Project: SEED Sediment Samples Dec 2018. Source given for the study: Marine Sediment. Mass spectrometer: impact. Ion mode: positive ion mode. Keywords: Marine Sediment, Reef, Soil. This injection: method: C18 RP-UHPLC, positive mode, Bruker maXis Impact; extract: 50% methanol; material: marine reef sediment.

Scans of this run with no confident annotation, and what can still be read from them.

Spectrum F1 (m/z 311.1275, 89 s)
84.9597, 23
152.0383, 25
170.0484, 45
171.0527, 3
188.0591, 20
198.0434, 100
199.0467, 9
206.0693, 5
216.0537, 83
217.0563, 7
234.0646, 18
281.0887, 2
Probably not a sample metabolite as such: calcium adduct ion, CaC13H23N2O4+.

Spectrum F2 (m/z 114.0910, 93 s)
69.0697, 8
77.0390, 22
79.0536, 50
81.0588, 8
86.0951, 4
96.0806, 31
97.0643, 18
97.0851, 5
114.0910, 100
C6H12NO+; most likely C6H11NO as [M+H]+. No structure assigned.
Ranked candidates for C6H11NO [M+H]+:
- Caprolactam, OC1=NCCCCC1 26%
- Cyclohexanone oxime, ON=C1CCCCC1 11%
- 6-aminocyclohex-2-en-1-ol, NC1CCC=CC1O 4%
- other 59%
Fragment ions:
- m/z 114.0910 precursor
- m/z 97.0643 C6H9O+ loss of NH3
- m/z 96.0806 C6H10N+ loss of H2O
- m/z 79.0536 C6H7+ loss of H2O + NH3
- m/z 69.0697 C5H9+ loss of CH3NO

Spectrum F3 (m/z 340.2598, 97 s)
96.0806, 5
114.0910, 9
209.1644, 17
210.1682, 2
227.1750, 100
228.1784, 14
Tentative composition C18H34N3O3+.
Ranked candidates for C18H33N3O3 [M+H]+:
- O=C1CCCCCNC(=O)CCCCCNC(=O)CCCCCN1 45%
- other 55%
Fragment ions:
- m/z 227.1750 C12H23N2O2+
- m/z 209.1644 C12H21N2O+
- m/z 114.0910 C6H12NO+
- m/z 96.0806 C6H10N+

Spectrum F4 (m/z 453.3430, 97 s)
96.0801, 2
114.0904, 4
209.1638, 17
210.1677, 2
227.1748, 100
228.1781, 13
Tentative composition C24H45N4O4+.
Fragment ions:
- m/z 227.1748 C12H23N2O2+
- m/z 209.1638 C12H21N2O+

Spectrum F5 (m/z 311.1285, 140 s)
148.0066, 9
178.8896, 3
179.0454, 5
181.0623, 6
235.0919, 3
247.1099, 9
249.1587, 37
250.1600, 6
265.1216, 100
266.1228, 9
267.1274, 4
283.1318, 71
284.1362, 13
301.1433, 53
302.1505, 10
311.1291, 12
Tentative composition C19H19O4+.
Fragment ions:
- m/z 311.1291 precursor
- m/z 283.1318 C18H19O3+ loss of CO
- m/z 265.1216 C18H17O2+ loss of CH2O2

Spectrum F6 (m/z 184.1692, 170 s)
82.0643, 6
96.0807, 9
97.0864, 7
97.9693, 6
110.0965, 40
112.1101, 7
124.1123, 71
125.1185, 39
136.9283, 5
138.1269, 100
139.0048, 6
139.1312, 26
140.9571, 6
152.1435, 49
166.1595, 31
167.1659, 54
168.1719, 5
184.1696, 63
C11H22NO+; most likely C11H21NO as [M+H]+. No structure assigned.
Fragment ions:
- m/z 184.1696 precursor
- m/z 152.1435 C10H18N+ loss of CH4O
- m/z 138.1269 C9H16N+ loss of C2H6O
- m/z 124.1123 C8H14N+ loss of C3H8O
- m/z 110.0965 C7H12N+ loss of C4H10O
- m/z 96.0807 C6H10N+ loss of C5H12O
- m/z 82.0643 C5H8N+

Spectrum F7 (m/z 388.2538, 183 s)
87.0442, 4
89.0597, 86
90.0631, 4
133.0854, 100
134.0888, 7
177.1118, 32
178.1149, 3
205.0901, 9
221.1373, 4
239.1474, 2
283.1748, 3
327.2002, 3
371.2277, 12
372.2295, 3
Likely Octaethylene glycol, OCCOCCOCCOCCOCCOCCOCCOCCO (C16H34O9, [M+NH4]+).
Ranked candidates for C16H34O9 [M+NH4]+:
- Octaethylene glycol, OCCOCCOCCOCCOCCOCCOCCOCCO 89%
- other 11%
Fragment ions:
- m/z 371.2277 C16H35O9+ loss of NH3
- m/z 177.1118 C8H17O4+
- m/z 133.0854 C6H13O3+
- m/z 89.0597 C4H9O2+
- m/z 87.0442 C4H7O2+

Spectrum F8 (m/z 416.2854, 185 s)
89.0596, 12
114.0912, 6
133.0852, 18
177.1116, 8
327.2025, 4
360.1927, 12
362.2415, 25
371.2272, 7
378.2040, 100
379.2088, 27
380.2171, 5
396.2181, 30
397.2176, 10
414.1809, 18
Tentative composition C18H42NO9+. A better scan would help confirm this. Much of the strong signal is not assigned to this ion.
